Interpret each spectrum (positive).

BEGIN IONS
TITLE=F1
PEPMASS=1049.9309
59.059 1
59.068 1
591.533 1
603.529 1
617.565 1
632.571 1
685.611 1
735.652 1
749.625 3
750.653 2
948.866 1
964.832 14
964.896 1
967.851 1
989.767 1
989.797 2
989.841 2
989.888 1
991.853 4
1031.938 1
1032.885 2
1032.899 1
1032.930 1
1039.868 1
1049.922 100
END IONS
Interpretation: Best ion formula, uncertain: C67H121N2O6+. Another ion of the same compound would help confirm this. Confidence 0.84. tR 662 s.
Assigned peaks: 59.059 = C2H7N2+; 735.652 = C46H87O6+; 948.866 = C63H114NO4+; 964.832 = C62H110NO6+ (loss of C5H11N); 989.888 = C66H117O5+ (loss of CH4N2O); 1032.899 = C67H118NO6+ (loss of NH3); 1049.922 = C67H121N2O6+ precursor

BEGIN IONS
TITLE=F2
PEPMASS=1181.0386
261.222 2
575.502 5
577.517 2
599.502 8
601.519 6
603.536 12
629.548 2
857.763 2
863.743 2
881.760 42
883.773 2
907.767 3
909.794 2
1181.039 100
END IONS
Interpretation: Best ion formula, uncertain: C75H138NO8+. Likely class: Glycerolipids. Confidence 0.65. tR 675 s.
Assigned peaks: 261.222 = C18H29O+; 857.763 = C55H101O6+; 863.743 = C57H99O5+; 881.760 = C57H101O6+; 883.773 = C57H103O6+; 909.794 = C59H105O6+; 1181.039 = C75H138NO8+ precursor

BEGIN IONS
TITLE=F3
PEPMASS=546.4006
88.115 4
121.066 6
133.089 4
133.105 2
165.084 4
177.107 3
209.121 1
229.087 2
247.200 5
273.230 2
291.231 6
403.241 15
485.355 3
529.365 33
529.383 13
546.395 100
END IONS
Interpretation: Best ion formula, uncertain: C29H56NO8+. A better scan would help confirm this. tR 684 s.

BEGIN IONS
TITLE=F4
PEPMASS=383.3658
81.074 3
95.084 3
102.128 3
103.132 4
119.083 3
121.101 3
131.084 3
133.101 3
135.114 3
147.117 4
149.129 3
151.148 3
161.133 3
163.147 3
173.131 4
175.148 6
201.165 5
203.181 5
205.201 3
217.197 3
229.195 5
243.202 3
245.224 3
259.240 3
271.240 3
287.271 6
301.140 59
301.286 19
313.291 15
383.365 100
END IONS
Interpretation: Small ions: 161.133 C12H17+, 151.148 C11H19+, 147.117 C11H15+, 102.128 C6H16N+. tR 689 s.

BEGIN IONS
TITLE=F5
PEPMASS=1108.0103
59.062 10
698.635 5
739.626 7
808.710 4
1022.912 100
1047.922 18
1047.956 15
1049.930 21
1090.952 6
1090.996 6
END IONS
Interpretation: Best ion formula, uncertain: C71H131N2O6+. Another ion of the same compound would help confirm this. Confidence 0.68. tR 703 s.
Assigned peaks: 739.626 = C48H83O5+; 1022.912 = C66H120NO6+ (loss of C5H11N)

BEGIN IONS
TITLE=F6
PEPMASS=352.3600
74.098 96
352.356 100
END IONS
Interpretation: Candidate ion formulas, none certain: C23H46NO+ 0.48. Small ions: 74.098 C4H12N+. tR 708 s.

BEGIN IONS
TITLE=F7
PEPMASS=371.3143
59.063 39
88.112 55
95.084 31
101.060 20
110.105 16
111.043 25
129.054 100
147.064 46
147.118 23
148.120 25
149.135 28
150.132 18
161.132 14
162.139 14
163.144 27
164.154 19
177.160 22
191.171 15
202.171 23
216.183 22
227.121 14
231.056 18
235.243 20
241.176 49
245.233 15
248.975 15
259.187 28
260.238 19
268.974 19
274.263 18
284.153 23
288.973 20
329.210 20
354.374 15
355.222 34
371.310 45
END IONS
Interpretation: Composition C22H43O4+; not identified further. A better scan would help confirm this. tR 732 s.

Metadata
Method: positive mode QTOF lipidomics
Run type: pooled QC
Study: Metabolomics Workbench ST000678 - GNPS - Functional genomics study on Non Alcoholic fatty liver disease (NAFLD)
